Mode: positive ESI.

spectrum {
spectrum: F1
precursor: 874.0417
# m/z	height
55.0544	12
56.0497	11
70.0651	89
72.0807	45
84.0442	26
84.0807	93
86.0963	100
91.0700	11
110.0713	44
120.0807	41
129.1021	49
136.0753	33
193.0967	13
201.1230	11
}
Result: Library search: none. No formula scored well. Small ions: 136.0753 C8H10NO+, 129.1021 C6H13N2O+, 120.0807 C8H10N+, 110.0713 C5H8N3+, 86.0963 C5H12N+, 84.0807 C5H10N+, 84.0442 C4H6NO+, 72.0807 C4H10N+, 70.0651 C4H8N+, 56.0497 C3H6N+, 55.0544 C4H7+. Commonly read as 136.0753 (tyrosine immonium), 120.0807 (phenylalanine immonium), 110.0713 (histidine immonium), though other structures fit. Retention 327 s.

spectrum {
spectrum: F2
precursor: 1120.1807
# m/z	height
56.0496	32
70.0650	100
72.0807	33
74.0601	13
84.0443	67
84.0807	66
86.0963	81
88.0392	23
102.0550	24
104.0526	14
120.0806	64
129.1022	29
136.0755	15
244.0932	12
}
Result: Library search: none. No formula scored well. Small ions: 136.0755 C8H10NO+, 129.1022 C6H13N2O+, 120.0806 C8H10N+, 102.0550 C4H8NO2+, 88.0392 C3H6NO2+, 86.0963 C5H12N+, 84.0807 C5H10N+, 84.0443 C4H6NO+, 74.0601 C3H8NO+, 72.0807 C4H10N+, 70.0650 C4H8N+, 56.0496 C3H6N+. Commonly read as 136.0755 (tyrosine immonium), 120.0806 (phenylalanine immonium), 86.0963 (leucine or isoleucine immonium), though other structures fit. Retention 328 s.

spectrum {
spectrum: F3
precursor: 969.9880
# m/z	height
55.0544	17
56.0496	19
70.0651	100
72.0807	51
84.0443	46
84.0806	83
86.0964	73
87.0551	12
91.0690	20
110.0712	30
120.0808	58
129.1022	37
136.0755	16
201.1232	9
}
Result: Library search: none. No formula scored well. Small ions: 136.0755 C8H10NO+, 129.1022 C6H13N2O+, 120.0808 C8H10N+, 110.0712 C5H8N3+, 87.0551 C3H7N2O+, 86.0964 C5H12N+, 84.0806 C5H10N+, 84.0443 C4H6NO+, 72.0807 C4H10N+, 70.0651 C4H8N+, 56.0496 C3H6N+, 55.0544 C4H7+. Commonly read as 136.0755 (tyrosine immonium), 120.0808 (phenylalanine immonium), 110.0712 (histidine immonium), though other structures fit. Retention 328 s.

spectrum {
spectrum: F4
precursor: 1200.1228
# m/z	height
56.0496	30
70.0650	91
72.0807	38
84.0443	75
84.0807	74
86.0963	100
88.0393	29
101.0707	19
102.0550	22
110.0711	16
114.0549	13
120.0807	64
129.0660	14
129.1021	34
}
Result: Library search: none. No formula scored well. Small ions: 129.1021 C6H13N2O+, 129.0660 C5H9N2O2+, 120.0807 C8H10N+, 114.0549 C5H8NO2+, 110.0711 C5H8N3+, 102.0550 C4H8NO2+, 101.0707 C4H9N2O+, 88.0393 C3H6NO2+, 86.0963 C5H12N+, 84.0807 C5H10N+, 84.0443 C4H6NO+, 72.0807 C4H10N+, 70.0650 C4H8N+, 56.0496 C3H6N+. Commonly read as 120.0807 (phenylalanine immonium), 110.0711 (histidine immonium), 86.0963 (leucine or isoleucine immonium), though other structures fit. Retention 329 s.

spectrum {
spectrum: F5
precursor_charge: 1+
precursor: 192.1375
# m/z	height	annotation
54.5646	3
57.2968	5
70.2467	4
117.4931	5
119.0490	100	C8H7O+ (loss of C4H11N)
133.5661	6
146.0961	11	C10H12N+ (loss of C2H6O)
192.1380	61	C12H18NO+ precursor
}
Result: Likely DEET, CCN(CC)C(=O)c1cccc(C)c1 (C12H17NO, [M+H]+). Likely class: Benzene and substituted derivatives. A better scan would help confirm this. Retention 455 s.
Ranked candidates for C12H17NO [M+H]+: DEET, CCN(CC)C(=O)c1cccc(C)c1 (0.84); not listed (0.16)

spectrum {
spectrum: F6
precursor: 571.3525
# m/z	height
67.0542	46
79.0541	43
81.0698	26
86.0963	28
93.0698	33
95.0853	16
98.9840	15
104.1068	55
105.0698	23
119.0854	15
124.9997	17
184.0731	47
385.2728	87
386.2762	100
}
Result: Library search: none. No formula scored well. Small ions: 119.0854 C9H11+, 105.0698 C8H9+, 104.1068 C5H14NO+, 95.0853 C7H11+, 93.0698 C7H9+, 86.0963 C5H12N+, 81.0698 C6H9+, 79.0541 C6H7+, 67.0542 C5H7+. Commonly read as 104.1068 (choline), though other structures fit. Retention 457 s.

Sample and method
Sample origin: Mus musculus
Mass spectrometer: Q Exactive
Study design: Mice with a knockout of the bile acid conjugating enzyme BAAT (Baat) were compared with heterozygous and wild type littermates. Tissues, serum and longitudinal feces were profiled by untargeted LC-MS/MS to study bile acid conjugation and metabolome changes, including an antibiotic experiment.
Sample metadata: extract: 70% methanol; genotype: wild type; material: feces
Title: BAAT knockout mouse metabolome
Repository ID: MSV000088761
